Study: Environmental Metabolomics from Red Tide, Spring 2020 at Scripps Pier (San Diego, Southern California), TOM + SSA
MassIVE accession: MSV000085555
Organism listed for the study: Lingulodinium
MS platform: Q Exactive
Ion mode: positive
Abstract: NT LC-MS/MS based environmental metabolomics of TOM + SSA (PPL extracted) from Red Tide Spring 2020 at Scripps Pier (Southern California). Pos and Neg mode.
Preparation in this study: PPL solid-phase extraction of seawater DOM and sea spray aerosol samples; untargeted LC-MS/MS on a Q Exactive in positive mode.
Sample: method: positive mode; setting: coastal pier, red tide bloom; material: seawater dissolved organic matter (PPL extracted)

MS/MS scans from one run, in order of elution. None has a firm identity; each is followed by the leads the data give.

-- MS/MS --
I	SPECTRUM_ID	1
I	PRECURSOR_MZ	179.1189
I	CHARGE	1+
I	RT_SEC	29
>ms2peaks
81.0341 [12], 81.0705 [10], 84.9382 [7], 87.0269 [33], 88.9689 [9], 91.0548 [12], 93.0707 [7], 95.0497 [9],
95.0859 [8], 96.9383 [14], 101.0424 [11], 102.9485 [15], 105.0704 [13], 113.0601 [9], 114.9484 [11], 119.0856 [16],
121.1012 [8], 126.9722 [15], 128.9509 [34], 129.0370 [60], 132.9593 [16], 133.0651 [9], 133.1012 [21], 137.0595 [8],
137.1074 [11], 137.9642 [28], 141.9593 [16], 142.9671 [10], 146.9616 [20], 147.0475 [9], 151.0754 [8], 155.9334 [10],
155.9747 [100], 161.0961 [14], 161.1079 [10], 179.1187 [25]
Neutral losses: C2H2O to 137.1074. By mass alone: 137.1074 C8H13N2+, 133.1012 C10H13+, 121.1012 C9H13+, 119.0856 C9H11+, 105.0704 C8H9+, 95.0859 C7H11+.

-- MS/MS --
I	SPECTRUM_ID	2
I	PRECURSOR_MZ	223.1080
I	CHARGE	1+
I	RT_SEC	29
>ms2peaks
121.1017 [5] "C9H13+", 148.0629 [10] "C8H8N2O+•", 149.0710 [84] "C8H9N2O+ loss of C3H6O2", 159.1176 [4], 163.0866 [100] "C9H11N2O+ loss of C2H4O2", 163.1128 [4], 176.0582 [10] "C9H8N2O2+•", 205.1223 [6],
208.0844 [47] "C10H12N2O3+•", 223.1089 [54] "C11H15N2O3+ (precursor)"
C11H15N2O3+; most likely C11H14N2O3 as [M+H]+. No structure assigned.

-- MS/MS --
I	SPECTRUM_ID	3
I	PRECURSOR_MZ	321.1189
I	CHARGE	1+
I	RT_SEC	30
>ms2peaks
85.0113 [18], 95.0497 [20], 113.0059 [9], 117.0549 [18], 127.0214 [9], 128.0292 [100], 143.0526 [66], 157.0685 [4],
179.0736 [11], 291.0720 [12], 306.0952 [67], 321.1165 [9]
Tentative formulas, best first: C14H25O4S2+ 0.76. The first would be C14H24O4S2 as [M+H]+. Under C14H25O4S2+: assigned ions: 291.0720 C12H19O4S2+, 179.0736 C7H15O3S+, 157.0685 C8H13OS+, 143.0526 C7H11OS+, 127.0214 C6H7OS+, 117.0549 C5H9O3+, 113.0059 C5H5OS+, 95.0497 C6H7O+, 85.0113 C4H5S+.

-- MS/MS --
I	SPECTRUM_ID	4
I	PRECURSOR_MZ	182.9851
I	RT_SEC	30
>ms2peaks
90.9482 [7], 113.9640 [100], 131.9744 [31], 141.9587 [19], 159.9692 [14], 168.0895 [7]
Likely inorganic or metal-containing ion.

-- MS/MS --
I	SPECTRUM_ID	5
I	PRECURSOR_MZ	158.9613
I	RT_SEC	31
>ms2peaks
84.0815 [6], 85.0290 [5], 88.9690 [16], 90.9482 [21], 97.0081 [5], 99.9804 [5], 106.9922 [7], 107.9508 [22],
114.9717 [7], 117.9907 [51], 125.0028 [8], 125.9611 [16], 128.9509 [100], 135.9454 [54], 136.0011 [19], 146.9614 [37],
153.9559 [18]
Likely inorganic or metal-containing ion.

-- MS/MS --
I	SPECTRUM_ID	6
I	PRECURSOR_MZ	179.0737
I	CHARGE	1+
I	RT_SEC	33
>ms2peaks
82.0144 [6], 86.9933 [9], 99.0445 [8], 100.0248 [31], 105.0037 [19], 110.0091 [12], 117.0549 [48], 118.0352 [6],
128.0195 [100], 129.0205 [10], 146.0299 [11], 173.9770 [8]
The ion is C7H15O3S+. This scan alone may not settle the call. Some main peaks are unassigned, so the spectrum may be mixed.

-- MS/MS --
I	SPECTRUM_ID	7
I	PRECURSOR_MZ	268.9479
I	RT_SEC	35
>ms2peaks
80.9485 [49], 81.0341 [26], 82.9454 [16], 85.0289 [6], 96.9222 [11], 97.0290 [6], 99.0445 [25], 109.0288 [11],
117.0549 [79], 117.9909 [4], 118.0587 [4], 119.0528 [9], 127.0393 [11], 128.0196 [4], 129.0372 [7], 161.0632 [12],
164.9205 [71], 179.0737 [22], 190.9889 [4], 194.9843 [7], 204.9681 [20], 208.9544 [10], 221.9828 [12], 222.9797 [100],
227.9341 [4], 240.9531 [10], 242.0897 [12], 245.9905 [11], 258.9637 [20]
Likely inorganic or metal-containing ion. This scan alone may not settle the call.

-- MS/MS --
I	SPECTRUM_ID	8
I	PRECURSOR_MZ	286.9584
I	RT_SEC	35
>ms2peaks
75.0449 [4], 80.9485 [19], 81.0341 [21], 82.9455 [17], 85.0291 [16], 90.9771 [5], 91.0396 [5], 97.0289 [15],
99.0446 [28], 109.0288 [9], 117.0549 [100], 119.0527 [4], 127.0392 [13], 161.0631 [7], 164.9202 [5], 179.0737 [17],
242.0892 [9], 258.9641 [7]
Likely inorganic or metal-containing ion. This scan alone may not settle the call.

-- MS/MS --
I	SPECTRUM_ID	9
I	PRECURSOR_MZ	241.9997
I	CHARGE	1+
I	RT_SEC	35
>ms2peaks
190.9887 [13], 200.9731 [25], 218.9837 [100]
Likely inorganic or metal-containing ion.

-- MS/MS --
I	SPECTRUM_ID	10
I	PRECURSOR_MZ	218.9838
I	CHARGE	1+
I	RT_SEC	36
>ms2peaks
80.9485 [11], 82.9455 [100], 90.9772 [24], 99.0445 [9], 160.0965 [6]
Likely inorganic or metal-containing ion. This scan alone may not settle the call.

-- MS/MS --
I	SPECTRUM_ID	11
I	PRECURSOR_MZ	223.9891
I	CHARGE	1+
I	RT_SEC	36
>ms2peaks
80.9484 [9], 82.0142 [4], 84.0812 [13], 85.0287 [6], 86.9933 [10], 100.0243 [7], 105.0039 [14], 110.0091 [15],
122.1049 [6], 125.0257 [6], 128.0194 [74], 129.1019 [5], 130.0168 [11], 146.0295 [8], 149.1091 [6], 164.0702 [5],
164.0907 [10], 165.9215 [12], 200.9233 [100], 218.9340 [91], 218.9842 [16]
Likely inorganic or metal-containing ion.

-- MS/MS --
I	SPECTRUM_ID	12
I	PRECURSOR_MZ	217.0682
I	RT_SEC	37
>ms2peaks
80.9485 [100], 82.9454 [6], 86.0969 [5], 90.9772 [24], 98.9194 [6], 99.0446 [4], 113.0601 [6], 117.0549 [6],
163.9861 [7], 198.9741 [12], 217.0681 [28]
Likely inorganic or metal-containing ion.

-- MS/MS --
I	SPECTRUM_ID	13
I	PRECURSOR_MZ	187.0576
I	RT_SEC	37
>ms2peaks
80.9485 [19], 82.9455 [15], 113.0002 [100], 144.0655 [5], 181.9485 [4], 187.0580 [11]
Tentative composition C6H12NaO5+. The call may need more than this one scan.

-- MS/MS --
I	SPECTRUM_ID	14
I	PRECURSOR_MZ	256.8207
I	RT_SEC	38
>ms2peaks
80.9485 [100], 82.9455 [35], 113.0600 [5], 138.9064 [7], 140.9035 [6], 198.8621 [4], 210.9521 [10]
Likely inorganic or metal-containing ion.

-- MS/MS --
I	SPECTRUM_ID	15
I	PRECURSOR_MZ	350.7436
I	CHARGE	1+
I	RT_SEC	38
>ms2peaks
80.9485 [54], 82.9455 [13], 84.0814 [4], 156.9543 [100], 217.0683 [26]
Likely inorganic or metal-containing ion.

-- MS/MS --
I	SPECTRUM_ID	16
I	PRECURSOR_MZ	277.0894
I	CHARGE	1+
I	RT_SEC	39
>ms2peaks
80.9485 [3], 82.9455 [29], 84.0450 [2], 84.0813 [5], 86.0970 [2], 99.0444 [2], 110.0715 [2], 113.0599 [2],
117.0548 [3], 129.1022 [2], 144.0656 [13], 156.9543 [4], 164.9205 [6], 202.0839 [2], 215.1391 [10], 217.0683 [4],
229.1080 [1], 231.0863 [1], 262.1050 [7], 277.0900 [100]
Neutral losses: C2H4O2 to 217.0683. By mass alone: 144.0656 C6H10NO3+, 117.0548 C5H9O3+, 113.0599 C6H9O2+, 110.0715 C5H8N3+, 99.0444 C5H7O2+.
